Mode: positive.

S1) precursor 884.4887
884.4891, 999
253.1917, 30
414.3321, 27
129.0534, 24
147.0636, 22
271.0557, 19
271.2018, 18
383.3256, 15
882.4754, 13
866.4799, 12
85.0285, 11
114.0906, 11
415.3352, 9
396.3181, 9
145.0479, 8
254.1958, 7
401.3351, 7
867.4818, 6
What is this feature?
Neutral losses: H2O to 866.4799. By mass alone: 85.0285 C4H5O2+. No formula scored well. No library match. RT = 3.9 min

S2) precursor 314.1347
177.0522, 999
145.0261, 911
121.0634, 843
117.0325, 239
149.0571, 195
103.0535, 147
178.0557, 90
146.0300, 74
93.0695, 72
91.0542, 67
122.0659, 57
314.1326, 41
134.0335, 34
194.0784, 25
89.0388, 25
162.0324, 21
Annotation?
By mass alone: 93.0695 C7H9+, 91.0542 C7H7+. No formula scored well. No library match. RT = 3.9 min

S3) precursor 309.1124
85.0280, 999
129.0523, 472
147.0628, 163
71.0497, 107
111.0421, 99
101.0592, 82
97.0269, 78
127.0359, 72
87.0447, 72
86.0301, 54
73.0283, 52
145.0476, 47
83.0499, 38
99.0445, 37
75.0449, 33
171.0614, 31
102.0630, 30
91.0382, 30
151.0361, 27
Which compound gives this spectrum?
Best ion formula, uncertain: C19H17O4+. May be an in-source fragment. (p = 0.81). RT = 4.0 min.
Peak formulas, by exact mass: 101.0592: C5H9O2+; 87.0447: C4H7O2+; 85.0280: C4H5O2+; 73.0283: C3H5O2+; 71.0497: C4H7O+

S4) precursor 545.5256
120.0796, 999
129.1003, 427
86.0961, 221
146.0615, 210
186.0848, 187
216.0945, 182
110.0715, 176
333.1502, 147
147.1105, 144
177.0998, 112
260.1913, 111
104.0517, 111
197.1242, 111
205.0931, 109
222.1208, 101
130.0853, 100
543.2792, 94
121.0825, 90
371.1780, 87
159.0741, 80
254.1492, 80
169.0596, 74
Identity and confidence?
By mass alone: 110.0715 C5H8N3+, 86.0961 C5H12N+. Commonly read as 110.0715 (histidine immonium), 86.0961 (leucine or isoleucine immonium), though other structures fit. No formula scored well. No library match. RT = 3.9 min

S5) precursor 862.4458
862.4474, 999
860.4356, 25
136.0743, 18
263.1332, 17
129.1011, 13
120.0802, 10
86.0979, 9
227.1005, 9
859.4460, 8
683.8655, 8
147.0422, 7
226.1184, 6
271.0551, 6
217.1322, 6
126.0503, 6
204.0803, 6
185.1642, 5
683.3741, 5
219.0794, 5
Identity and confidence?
Best ion formula, uncertain: C43H60N9O10+. The call may need more than this one scan. (p = 0.50). RT = 3.8 min.
Peak formulas, by exact mass: 862.4474: C43H60N9O10+ precursor; 226.1184: C10H16N3O3+; 219.0794: C14H9N3+•; 217.1322: C11H15N5+•; 204.0803: C15H10N+; 185.1642: C10H21N2O+; 136.0743: C6H8N4+•

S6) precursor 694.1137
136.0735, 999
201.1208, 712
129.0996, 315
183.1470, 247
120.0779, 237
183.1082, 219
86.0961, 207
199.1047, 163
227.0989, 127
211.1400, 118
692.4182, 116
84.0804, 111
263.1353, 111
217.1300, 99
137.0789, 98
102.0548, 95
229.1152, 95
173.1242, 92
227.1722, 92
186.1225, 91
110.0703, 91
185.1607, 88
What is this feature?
By mass alone: 102.0548 C4H8NO2+, 86.0961 C5H12N+, 84.0804 C5H10N+. Commonly read as 86.0961 (leucine or isoleucine immonium), though other structures fit. No formula scored well. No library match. RT = 4.0 min

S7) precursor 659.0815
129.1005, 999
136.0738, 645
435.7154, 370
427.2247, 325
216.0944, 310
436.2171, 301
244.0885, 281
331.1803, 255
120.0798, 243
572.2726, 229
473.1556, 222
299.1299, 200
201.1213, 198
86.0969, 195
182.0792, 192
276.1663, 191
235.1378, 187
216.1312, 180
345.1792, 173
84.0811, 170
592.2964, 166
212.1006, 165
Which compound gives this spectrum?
By mass alone: 86.0969 C5H12N+, 84.0811 C5H10N+. Commonly read as 86.0969 (leucine or isoleucine immonium), 84.0811 (lysine or pipecolate immonium), though other structures fit. No formula scored well. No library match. RT = 3.9 min

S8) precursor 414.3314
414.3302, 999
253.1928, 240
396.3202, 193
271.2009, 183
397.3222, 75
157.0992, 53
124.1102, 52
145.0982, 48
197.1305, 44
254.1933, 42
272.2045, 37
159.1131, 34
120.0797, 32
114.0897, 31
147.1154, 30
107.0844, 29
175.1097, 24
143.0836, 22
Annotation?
Neutral losses: H2O to 396.3202. By mass alone: 159.1131 C7H15N2O2+. No formula scored well. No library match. RT = 3.9 min

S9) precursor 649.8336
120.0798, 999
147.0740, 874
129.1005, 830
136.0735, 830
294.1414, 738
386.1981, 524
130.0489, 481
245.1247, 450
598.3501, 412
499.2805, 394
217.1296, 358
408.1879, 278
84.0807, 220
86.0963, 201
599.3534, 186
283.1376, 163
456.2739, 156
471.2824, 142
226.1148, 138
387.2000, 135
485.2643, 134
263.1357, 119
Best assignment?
By mass alone: 86.0963 C5H12N+, 84.0807 C5H10N+. Commonly read as 86.0963 (leucine or isoleucine immonium), 84.0807 (lysine or pipecolate immonium), though other structures fit. No formula scored well. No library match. RT = 3.9 min

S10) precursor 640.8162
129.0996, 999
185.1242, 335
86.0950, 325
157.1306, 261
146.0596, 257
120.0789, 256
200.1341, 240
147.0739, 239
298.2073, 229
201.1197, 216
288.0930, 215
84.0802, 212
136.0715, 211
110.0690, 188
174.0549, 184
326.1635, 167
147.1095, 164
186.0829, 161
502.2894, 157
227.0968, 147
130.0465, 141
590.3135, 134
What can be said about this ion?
By mass alone: 84.0802 C5H10N+. Commonly read as 84.0802 (lysine or pipecolate immonium), though other structures fit. No formula scored well. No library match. RT = 3.7 min

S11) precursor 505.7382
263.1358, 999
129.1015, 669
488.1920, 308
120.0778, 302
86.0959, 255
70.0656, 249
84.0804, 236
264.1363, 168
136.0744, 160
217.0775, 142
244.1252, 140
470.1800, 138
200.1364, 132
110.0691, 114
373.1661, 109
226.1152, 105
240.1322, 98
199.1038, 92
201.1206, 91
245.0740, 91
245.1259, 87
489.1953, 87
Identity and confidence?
By mass alone: 86.0959 C5H12N+, 84.0804 C5H10N+, 70.0656 C4H8N+. Commonly read as 86.0959 (leucine or isoleucine immonium), 84.0804 (lysine or pipecolate immonium), 70.0656 (proline immonium), though other structures fit. No formula scored well. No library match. RT = 3.8 min

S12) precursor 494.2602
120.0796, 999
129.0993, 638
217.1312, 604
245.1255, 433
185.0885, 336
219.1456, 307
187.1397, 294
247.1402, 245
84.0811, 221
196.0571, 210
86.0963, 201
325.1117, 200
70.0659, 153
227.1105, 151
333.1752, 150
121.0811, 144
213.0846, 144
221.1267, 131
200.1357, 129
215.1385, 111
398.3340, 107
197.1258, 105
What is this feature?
By mass alone: 86.0963 C5H12N+, 84.0811 C5H10N+. Commonly read as 86.0963 (leucine or isoleucine immonium), 84.0811 (lysine or pipecolate immonium), though other structures fit. No formula scored well. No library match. RT = 3.9 min

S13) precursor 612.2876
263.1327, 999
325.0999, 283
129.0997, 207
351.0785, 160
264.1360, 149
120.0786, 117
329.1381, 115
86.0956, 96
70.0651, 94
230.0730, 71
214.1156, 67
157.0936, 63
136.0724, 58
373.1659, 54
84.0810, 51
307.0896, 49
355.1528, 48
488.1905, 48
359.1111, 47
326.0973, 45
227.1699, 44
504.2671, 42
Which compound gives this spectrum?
By mass alone: 84.0810 C5H10N+, 70.0651 C4H8N+. No formula scored well. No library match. RT = 3.8 min

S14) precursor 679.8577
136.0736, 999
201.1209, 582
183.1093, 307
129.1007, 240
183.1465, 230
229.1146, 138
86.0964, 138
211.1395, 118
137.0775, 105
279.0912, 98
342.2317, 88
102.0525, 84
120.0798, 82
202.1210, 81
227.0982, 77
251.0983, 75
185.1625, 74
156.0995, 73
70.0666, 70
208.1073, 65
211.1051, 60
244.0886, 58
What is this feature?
By mass alone: 86.0964 C5H12N+. No formula scored well. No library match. RT = 4.0 min

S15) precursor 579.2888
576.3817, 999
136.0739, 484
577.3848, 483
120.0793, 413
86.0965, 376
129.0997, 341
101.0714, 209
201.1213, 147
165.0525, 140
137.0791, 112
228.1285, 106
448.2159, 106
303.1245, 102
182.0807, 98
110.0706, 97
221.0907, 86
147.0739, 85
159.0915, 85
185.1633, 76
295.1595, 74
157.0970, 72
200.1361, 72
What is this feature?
By mass alone: 159.0915 C10H11N2+, 157.0970 C7H13N2O2+, 101.0714 C4H9N2O+, 86.0965 C5H12N+. Commonly read as 86.0965 (leucine or isoleucine immonium), though other structures fit. No formula scored well. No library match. RT = 3.8 min

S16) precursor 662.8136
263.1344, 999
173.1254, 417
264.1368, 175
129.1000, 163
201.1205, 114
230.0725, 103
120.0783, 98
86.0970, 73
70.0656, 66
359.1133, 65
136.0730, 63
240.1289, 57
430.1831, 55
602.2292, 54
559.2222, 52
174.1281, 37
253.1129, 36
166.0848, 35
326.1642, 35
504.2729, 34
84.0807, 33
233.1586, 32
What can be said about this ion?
By mass alone: 86.0970 C5H12N+, 70.0656 C4H8N+. No formula scored well. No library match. RT = 3.8 min

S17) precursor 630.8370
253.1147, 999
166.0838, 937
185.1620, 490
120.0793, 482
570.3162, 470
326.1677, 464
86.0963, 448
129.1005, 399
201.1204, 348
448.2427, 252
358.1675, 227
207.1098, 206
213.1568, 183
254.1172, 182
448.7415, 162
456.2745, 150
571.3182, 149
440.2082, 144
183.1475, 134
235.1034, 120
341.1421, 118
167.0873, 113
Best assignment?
By mass alone: 86.0963 C5H12N+. Commonly read as 86.0963 (leucine or isoleucine immonium), though other structures fit. No formula scored well. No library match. RT = 3.9 min

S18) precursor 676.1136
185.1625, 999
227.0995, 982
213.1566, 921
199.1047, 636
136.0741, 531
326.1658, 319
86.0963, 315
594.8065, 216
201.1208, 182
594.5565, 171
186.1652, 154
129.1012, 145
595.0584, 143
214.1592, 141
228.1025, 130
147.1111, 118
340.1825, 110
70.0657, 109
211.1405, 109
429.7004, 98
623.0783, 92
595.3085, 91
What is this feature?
By mass alone: 86.0963 C5H12N+, 70.0657 C4H8N+. Commonly read as 86.0963 (leucine or isoleucine immonium), though other structures fit. No formula scored well. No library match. RT = 3.9 min

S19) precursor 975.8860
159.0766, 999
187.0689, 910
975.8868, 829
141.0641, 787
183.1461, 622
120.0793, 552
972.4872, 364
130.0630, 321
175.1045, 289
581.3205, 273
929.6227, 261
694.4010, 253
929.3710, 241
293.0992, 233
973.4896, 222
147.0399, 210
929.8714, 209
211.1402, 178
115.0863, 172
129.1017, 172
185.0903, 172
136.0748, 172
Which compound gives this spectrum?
By mass alone: 159.0766 C6H11N2O3+, 115.0863 C5H11N2O+. No formula scored well. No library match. RT = 3.8 min

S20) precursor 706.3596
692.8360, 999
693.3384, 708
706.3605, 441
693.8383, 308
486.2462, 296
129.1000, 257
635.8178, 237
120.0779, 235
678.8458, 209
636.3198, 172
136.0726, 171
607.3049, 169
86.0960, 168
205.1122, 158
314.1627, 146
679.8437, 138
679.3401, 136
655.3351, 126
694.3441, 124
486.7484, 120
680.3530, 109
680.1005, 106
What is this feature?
By mass alone: 86.0960 C5H12N+. Commonly read as 86.0960 (leucine or isoleucine immonium), though other structures fit. No formula scored well. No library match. RT = 3.8 min

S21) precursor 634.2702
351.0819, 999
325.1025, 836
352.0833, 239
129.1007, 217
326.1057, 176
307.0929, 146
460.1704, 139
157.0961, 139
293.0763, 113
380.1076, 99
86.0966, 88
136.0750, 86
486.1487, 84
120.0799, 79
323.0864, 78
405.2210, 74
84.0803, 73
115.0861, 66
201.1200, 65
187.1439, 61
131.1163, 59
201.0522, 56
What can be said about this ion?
By mass alone: 115.0861 C5H11N2O+, 86.0966 C5H12N+, 84.0803 C5H10N+. No formula scored well. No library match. RT = 3.9 min

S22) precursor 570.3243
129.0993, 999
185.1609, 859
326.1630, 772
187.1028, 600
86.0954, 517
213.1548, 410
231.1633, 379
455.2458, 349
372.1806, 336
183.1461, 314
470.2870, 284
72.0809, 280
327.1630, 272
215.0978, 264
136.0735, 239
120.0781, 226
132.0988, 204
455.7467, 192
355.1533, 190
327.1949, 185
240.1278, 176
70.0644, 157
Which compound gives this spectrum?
Best ion formula, uncertain: C25H44N7O8+. The call may need more than this one scan. RT = 3.7 min

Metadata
Organism or sample type: Solanum tuberosum
Instrument: maXis
Preparation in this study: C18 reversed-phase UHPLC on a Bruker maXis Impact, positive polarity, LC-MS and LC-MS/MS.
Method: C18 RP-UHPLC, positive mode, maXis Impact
Title: Food potato 2018
